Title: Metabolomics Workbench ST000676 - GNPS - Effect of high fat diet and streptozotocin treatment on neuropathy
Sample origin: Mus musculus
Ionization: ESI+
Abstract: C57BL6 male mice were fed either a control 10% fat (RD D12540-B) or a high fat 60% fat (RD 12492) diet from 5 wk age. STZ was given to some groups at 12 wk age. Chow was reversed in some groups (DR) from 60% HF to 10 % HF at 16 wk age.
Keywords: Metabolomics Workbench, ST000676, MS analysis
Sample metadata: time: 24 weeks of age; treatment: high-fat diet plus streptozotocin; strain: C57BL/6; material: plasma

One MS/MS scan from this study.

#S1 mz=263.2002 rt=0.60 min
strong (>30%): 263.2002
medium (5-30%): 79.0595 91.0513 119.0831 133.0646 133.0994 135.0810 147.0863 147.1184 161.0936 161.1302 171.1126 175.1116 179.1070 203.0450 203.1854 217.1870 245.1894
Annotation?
Ion formula C17H27O2+; adduct and structure open.
